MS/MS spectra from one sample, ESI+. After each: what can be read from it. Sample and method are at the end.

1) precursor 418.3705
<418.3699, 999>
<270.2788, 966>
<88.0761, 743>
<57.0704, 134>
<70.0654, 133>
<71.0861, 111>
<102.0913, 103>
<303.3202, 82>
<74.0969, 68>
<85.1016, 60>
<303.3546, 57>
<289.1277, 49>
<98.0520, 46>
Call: Fragments with one fitting formula: 102.0913 C5H12NO+, 88.0761 C4H10NO+, 85.1016 C6H13+, 74.0969 C4H12N+, 70.0654 C4H8N+, 57.0704 C4H9+. Retention 5.8 min.

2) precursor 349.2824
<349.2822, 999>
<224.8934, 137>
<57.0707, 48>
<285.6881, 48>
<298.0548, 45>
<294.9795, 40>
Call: Composition C19H38N2NaO2+; not identified further. This ion alone may not settle the call. Retention 6.0 min.

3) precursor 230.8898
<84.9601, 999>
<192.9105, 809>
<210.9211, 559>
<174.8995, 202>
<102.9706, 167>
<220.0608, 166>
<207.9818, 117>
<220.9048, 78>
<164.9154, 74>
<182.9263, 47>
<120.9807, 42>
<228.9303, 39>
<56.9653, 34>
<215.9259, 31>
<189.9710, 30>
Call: Likely inorganic or metal-containing ion. Estimated probability 0.80. Retention 8.3 min.

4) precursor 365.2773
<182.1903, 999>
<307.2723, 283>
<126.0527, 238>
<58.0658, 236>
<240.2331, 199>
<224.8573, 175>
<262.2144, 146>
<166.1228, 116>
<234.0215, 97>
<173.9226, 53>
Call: [M+Na]+ of C19H38N2O3; probably Lauramidopropyl betaine, CCCCCCCCCCCC(=O)NCCC[N+](C)(C)CC(=O)[O-] or a near isomer. Likely class: Carboxylic acids and derivatives. Estimated probability 0.73. Retention 4.6 min.
Chance of each structure for C19H38N2O3 [M+Na]+: Lauramidopropyl betaine, CCCCCCCCCCCC(=O)NCCC[N+](C)(C)CC(=O)[O-] 0.73; not listed 0.27
Fragment ions: 58.0658: C3H8N+; 126.0527: C4H9NNaO2+; 166.1228: C10H16NO+ (loss of C9H22NNaO2); 182.1903: C12H24N+ (loss of C7H14NNaO3); 240.2331: C15H30NO+ (loss of C4H8NNaO2); 262.2144: C15H29NNaO+ (loss of C4H9NO2); 307.2723: C17H36N2NaO+ (loss of C2H2O2)

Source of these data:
Organism: Bacillus subtilis
Instrument: Q Exactive HF
Preparation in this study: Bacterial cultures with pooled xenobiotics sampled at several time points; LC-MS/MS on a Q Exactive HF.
Run details: method: Q Exactive HF; time: time point 2
Dataset: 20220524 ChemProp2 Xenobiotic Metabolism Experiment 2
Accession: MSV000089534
